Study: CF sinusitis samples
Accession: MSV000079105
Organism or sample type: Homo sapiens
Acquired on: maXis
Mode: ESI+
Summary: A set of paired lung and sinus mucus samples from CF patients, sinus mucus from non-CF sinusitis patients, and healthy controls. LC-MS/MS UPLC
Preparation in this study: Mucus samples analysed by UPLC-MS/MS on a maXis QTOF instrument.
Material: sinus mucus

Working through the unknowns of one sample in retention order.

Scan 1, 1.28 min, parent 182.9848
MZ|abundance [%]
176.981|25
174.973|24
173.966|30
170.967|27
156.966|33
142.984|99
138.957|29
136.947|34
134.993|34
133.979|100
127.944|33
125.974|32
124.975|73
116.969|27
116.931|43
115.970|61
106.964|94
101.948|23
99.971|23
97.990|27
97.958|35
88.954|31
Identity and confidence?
Reads as inorganic or metal-containing ion.

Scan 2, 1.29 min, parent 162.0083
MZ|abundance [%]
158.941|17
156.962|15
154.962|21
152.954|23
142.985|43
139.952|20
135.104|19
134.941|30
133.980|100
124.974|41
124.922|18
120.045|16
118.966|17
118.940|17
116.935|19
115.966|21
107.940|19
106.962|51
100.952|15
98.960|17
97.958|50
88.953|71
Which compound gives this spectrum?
Reads as inorganic or metal-containing ion.

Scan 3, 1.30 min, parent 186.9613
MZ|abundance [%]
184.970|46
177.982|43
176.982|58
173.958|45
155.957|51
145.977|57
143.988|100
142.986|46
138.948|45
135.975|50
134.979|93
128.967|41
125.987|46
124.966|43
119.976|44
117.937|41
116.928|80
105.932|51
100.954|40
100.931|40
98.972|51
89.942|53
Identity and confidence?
Reads as inorganic or metal-containing ion.

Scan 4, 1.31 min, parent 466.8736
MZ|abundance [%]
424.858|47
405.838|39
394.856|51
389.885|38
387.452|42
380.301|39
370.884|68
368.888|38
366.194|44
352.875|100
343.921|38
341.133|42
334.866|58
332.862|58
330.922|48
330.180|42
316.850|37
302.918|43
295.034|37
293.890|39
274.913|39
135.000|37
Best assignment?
Reads as inorganic or metal-containing ion.

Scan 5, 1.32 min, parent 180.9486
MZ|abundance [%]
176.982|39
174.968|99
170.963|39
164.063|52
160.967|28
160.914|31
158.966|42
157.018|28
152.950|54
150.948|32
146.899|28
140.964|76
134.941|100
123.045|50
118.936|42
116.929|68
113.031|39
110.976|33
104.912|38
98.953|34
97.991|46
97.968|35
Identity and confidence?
Reads as inorganic or metal-containing ion.

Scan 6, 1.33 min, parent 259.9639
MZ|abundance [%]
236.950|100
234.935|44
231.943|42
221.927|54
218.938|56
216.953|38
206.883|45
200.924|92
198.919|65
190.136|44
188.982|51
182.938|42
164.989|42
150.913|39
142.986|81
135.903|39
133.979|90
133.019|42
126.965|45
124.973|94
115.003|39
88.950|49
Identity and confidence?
Reads as inorganic or metal-containing ion.

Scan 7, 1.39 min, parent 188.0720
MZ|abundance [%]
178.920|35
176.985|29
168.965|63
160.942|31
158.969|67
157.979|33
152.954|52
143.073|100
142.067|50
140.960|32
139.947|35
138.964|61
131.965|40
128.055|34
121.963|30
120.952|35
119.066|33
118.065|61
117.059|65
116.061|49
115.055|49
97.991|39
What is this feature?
Best ion formula, uncertain: C11H10NO2+. Much of the strong signal is not assigned to this ion.

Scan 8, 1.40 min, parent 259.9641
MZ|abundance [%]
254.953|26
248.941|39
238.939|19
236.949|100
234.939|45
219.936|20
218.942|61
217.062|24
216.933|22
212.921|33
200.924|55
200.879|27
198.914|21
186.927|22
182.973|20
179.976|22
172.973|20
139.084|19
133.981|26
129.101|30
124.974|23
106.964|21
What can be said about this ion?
Reads as inorganic or metal-containing ion.

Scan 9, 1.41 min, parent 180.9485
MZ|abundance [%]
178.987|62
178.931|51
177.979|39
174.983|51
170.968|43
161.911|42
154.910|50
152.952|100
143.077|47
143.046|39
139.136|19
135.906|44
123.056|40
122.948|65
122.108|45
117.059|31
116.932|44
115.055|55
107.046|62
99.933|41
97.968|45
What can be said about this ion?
Reads as inorganic or metal-containing ion.

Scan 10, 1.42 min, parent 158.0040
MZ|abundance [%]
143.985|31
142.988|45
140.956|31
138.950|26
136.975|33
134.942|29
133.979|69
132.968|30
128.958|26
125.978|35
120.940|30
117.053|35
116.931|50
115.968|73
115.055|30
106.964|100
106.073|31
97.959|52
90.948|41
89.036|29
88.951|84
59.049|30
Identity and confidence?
Reads as inorganic or metal-containing ion.

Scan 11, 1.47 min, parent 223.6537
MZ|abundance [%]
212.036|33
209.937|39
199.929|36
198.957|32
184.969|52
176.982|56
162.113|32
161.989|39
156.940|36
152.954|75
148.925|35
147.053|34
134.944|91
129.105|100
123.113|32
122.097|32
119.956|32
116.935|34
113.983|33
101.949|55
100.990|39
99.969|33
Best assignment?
Reads as inorganic or metal-containing ion.

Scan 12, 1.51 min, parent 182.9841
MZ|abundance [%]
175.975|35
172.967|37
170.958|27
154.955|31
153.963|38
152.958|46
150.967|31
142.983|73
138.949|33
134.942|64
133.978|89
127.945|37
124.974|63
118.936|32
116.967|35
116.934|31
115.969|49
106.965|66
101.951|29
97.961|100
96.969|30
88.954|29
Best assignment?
Reads as inorganic or metal-containing ion.

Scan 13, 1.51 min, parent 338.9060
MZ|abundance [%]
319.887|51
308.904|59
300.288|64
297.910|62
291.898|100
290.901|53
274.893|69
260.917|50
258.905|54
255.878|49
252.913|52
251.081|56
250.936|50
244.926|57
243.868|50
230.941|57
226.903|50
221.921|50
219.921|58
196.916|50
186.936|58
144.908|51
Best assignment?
Reads as inorganic or metal-containing ion.

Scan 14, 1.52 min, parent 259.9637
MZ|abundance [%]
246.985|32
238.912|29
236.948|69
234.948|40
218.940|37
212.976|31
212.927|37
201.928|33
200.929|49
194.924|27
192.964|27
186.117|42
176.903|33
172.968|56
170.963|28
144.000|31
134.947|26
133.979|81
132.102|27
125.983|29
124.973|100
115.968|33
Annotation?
Reads as inorganic or metal-containing ion.

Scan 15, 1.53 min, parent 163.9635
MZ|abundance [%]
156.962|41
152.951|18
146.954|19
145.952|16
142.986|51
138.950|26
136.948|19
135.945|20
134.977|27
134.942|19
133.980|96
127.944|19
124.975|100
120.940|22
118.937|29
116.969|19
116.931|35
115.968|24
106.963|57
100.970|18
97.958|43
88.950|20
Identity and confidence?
Reads as inorganic or metal-containing ion.
